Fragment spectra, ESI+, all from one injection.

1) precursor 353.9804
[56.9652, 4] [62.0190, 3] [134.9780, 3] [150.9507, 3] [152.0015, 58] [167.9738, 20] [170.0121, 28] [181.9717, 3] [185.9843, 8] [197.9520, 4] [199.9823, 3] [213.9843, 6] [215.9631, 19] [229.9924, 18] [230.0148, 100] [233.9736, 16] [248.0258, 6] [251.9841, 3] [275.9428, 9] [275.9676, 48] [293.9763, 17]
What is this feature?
Reads as inorganic or metal-containing ion. (p = 0.80). Elutes at 0.3 min.

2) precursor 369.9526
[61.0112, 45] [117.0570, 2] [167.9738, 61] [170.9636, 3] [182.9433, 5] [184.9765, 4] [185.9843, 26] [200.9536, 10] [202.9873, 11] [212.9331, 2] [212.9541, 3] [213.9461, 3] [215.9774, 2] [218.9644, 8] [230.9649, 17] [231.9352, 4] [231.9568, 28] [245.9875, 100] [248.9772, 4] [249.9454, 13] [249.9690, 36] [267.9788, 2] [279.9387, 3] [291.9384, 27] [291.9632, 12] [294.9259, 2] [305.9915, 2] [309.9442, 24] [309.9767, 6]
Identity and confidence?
Reads as inorganic or metal-containing ion. (p = 0.80). Elutes at 0.3 min.

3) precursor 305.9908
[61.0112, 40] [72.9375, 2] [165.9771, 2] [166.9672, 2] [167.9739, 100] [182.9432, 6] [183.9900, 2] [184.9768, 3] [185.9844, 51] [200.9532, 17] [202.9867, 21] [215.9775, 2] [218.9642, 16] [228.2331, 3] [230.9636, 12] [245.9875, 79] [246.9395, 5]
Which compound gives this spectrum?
Tentative formulas, best first: C9H8NO9S+, score 0.23. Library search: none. Elutes at 0.3 min.

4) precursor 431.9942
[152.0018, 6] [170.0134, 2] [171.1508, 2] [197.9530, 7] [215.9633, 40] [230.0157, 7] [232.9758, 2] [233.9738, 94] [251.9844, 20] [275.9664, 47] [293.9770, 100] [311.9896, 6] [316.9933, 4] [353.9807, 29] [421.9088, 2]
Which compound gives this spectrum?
Reads as inorganic or metal-containing ion. (p = 0.80). Elutes at 0.3 min.

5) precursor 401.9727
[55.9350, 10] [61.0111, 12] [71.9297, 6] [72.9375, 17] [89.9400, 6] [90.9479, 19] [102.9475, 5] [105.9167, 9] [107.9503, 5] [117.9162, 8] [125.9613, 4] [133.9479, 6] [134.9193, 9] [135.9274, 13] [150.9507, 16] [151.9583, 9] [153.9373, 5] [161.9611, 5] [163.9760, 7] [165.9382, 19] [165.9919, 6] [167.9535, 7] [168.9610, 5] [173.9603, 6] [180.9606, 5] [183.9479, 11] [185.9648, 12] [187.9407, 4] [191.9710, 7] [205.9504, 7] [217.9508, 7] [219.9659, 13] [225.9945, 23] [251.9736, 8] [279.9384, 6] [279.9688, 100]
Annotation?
Reads as inorganic or metal-containing ion. (p = 0.80). Elutes at 0.3 min.

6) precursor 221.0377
[55.0185, 20](C3H3O+) [61.0111, 6](C2H5S+) [67.0420, 5] [68.9977, 42](C3HO2+) [78.0341, 7](C5H4N+) [82.0288, 2] [83.0131, 54](C4H3O2+) [83.0369, 3] [94.0288, 4] [95.0367, 9] [96.0445, 100](C5H6NO+) [98.0060, 23](C4H4NS+) [110.0237, 11](C5H4NO2+) [111.0136, 25](C5H5NS+•) [111.0312, 8] [112.0216, 4] [126.0004, 3] [127.0086, 13](C5H5NOS+•) [142.9908, 2] [144.0113, 48](C5H6NO2S+) [159.0059, 7] [161.0021, 75] [173.0711, 8](C10H9N2O+) [175.0322, 13](C9H7N2S+) [176.0153, 2] [176.0399, 3] [187.0315, 2] [203.0270, 31](C10H7N2OS+) [205.9821, 12] [221.0375, 19](C10H9N2O2S+ (precursor))
Which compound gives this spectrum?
Ion formula probably C10H9N2O2S+. (p = 0.63). Elutes at 0.5 min.
Structure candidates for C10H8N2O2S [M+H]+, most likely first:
32% 1-oxido-2-(1-oxidopyridin-1-ium-2-yl)sulfanylpyridin-1-ium, [O-][n+]1ccccc1Sc1cccc[n+]1[O-]
3% 2-[(3-oxo-2H-pyridin-2-yl)sulfanyl]-2H-pyridin-3-one, O=C1C=CC=NC1SC1N=CC=CC1=O
65% not listed

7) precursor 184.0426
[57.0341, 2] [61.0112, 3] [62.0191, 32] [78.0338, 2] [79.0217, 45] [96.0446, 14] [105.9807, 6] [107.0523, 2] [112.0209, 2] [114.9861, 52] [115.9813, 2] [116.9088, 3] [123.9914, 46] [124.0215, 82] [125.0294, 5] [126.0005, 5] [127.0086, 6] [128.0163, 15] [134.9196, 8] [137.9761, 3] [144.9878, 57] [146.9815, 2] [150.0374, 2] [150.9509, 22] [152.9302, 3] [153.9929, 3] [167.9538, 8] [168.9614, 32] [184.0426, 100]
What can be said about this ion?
C8H10NO2S+; most likely C8H9NO2S as [M+H]+. No structure assigned. Elutes at 0.6 min.

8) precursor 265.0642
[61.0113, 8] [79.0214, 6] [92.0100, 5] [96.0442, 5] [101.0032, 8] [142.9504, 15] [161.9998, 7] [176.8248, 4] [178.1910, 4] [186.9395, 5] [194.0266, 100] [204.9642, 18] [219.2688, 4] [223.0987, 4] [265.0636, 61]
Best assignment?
Tentative formulas, best first: C12H13N2O3S+, score 0.33. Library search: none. Elutes at 0.7 min.

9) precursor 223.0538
[61.0115, 6](C2H5S+) [62.0192, 18] [72.9377, 3] [77.9427, 3] [82.0409, 3] [152.0165, 57](C7H6NOS+) [161.0022, 3] [162.9979, 6] [164.1159, 2] [173.9657, 3] [223.0532, 100](C10H11N2O2S+ (precursor))
Best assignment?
Ion formula probably C10H11N2O2S+. (p = 0.68). Elutes at 0.7 min.

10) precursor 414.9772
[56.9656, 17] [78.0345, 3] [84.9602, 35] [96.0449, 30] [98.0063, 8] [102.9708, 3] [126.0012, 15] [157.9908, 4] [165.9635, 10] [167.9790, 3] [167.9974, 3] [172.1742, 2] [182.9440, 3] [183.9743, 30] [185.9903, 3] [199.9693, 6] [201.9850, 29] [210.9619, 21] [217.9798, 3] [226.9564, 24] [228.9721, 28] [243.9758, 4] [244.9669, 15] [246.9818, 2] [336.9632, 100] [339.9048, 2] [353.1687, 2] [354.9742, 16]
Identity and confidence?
Reads as inorganic or metal-containing ion. (p = 0.80). Elutes at 0.7 min.

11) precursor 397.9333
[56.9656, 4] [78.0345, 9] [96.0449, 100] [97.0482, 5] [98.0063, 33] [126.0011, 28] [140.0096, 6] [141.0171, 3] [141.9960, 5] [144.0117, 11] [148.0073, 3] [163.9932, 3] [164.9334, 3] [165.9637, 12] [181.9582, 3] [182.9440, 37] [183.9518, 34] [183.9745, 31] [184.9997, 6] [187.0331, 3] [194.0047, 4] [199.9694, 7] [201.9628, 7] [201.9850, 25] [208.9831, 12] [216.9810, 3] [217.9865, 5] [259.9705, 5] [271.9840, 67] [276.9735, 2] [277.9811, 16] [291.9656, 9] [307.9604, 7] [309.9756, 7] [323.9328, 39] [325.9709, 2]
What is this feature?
Reads as inorganic or metal-containing ion. (p = 0.80). Elutes at 0.7 min.

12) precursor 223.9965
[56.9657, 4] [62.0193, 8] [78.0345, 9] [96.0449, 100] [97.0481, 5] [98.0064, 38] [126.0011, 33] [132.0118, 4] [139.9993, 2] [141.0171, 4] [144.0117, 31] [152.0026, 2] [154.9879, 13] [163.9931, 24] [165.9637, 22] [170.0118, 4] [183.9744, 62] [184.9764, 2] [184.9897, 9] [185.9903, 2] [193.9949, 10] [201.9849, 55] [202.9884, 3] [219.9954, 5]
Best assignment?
No formula scored well. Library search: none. Elutes at 0.7 min.

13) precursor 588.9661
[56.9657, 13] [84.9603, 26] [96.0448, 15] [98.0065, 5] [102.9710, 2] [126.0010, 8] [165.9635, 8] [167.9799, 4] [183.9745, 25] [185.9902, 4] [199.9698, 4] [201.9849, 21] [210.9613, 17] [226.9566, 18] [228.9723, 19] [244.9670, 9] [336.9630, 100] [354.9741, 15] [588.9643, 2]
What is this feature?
Reads as inorganic or metal-containing ion. (p = 0.80). Elutes at 0.7 min.

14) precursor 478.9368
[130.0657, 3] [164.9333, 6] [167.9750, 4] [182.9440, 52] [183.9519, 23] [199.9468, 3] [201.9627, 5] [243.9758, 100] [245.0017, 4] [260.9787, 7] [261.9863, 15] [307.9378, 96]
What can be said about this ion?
Reads as inorganic or metal-containing ion. (p = 0.80). Elutes at 0.8 min.

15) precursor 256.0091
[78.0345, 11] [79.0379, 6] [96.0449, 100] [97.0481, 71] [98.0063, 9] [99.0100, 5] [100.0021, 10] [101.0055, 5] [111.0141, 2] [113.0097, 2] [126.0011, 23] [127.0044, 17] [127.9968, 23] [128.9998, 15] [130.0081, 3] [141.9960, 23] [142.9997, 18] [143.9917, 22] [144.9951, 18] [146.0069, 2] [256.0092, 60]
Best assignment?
Fragments with one fitting formula: 100.0021 C3H2NO3+. No formula scored well. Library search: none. Elutes at 0.8 min.

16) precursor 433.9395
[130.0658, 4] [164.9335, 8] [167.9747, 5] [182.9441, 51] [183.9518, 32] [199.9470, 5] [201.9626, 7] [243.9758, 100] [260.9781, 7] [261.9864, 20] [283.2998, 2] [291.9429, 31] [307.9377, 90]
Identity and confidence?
Reads as inorganic or metal-containing ion. (p = 0.80). Elutes at 0.8 min.

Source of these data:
Acquired on: LTQ Orbitrap
Preparation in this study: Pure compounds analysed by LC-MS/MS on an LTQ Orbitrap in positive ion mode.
Run type: standard
Method: LTQ Orbitrap, positive mode
Material: pure plant-isolated natural compound
Data set: MSMS-Chooser-[PF078-Stds-01]
